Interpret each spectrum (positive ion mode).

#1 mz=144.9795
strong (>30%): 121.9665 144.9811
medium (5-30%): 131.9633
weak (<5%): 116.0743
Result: Reads as inorganic or metal-containing ion. This scan alone may not settle the call. It comes off at 9.9 min.

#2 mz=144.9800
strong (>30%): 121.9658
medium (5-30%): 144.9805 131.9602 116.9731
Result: Reads as inorganic or metal-containing ion. It comes off at 9.7 min.

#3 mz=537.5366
strong (>30%): 282.2781 [C18H36NO+] 537.5379 [C34H69N2O2+ precursor] 299.3046 [C18H39N2O+] 283.2793
medium (5-30%): 489.8187 281.2919 123.0447 [C7H7O2+] 226.9573 224.9921 370.9574 441.3730 115.9637 216.9249 233.1188
Result: Best ion formula, uncertain: C34H69N2O2+. It comes off at 10.3 min.
Structure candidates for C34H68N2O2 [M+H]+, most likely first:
  0.38 N-[2-(hexadecanoylamino)ethyl]hexadecanamide, CCCCCCCCCCCCCCCC(=O)NCCNC(=O)CCCCCCCCCCCCCCC
  0.62 something else

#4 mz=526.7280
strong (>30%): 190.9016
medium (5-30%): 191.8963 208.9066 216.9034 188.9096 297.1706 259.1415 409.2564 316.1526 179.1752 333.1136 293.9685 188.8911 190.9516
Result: Reads as inorganic or metal-containing ion. This scan alone may not settle the call. It comes off at 9.2 min.

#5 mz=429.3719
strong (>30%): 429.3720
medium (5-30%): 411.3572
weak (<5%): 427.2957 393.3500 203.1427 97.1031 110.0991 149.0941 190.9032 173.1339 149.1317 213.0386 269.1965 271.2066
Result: Best ion formula, uncertain: C29H49O2+. It comes off at 8.4 min.

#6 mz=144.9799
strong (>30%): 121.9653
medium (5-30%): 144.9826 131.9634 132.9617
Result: Reads as inorganic or metal-containing ion. This scan alone may not settle the call. It comes off at 9.5 min.

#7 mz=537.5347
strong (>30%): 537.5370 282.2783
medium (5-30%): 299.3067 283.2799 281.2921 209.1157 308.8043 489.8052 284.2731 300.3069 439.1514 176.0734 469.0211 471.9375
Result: Likely formula C34H68N2O2 ([M+H]+, ion C34H69N2O2+). It comes off at 10.3 min.

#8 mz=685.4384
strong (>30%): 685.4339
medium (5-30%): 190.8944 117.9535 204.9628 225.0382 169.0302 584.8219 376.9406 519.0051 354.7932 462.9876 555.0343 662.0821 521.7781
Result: Best ion formula, uncertain: C42H63NaO4P+. Another ion of the same compound would help confirm this. It comes off at 10.0 min.

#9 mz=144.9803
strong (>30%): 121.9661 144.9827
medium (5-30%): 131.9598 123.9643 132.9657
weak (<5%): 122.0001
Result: Reads as inorganic or metal-containing ion. It comes off at 9.5 min.

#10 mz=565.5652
strong (>30%): 282.2801 565.5685 [C36H73N2O2+ precursor] 310.3094 [C20H40NO+]
medium (5-30%): 327.3353 [C20H43N2O+] 283.2812 309.3261 [C20H41N2+] 311.3166 281.2967 299.3083 328.3418
weak (<5%): 300.3089 284.8117 423.0814 563.4363
Result: Composition C36H73N2O2+; not identified further. This scan alone may not settle the call. It comes off at 8.8 min.

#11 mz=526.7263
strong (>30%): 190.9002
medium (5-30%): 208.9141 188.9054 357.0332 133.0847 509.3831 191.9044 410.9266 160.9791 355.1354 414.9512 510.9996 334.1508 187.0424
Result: Reads as inorganic or metal-containing ion. It comes off at 9.4 min.

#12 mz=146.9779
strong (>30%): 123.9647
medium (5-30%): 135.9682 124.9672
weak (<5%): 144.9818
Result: Reads as inorganic or metal-containing ion. This scan alone may not settle the call. It comes off at 10.5 min.

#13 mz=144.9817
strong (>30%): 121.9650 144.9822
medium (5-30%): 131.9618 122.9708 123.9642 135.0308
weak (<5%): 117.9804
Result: Reads as inorganic or metal-containing ion. It comes off at 9.7 min.

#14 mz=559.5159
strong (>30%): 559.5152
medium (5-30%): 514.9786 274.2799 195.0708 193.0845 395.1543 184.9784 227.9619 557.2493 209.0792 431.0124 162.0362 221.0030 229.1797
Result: Composition C34H68N2NaO2+; not identified further. Another ion of the same compound would help confirm this. It comes off at 10.3 min.

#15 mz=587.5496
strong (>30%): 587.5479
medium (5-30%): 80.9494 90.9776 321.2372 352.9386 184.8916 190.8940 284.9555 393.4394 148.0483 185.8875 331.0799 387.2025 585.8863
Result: Best ion formula, uncertain: C36H72N2NaO2+. Another ion of the same compound would help confirm this. It comes off at 8.7 min.

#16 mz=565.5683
strong (>30%): 565.5678 [C36H73N2O2+ precursor] 310.3091 [C20H40NO+] 282.2808
medium (5-30%): 281.2940 [C18H37N2+] 309.3253 [C20H41N2+] 327.3352 [C20H43N2O+] 299.3053 [C18H39N2O+] 311.3102 283.2831 300.3127
weak (<5%): 328.3299 167.9216 548.5563 203.0469
Result: [M+H]+ of C36H72N2O2; a weak lead is N-[2-(hexadecanoylamino)ethyl]octadecanamide, CCCCCCCCCCCCCCCCCC(=O)NCCNC(=O)CCCCCCCCCCCCCCC or something close to it. This scan alone may not settle the call. It comes off at 8.7 min.
Structure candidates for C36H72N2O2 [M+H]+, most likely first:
  0.67 N-[2-(hexadecanoylamino)ethyl]octadecanamide, CCCCCCCCCCCCCCCCCC(=O)NCCNC(=O)CCCCCCCCCCCCCCC
  0.33 something else

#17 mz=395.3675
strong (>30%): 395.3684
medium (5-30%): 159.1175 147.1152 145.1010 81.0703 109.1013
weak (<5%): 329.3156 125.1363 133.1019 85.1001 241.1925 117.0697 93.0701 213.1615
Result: Best ion formula, uncertain: C29H47+. It comes off at 8.3 min.
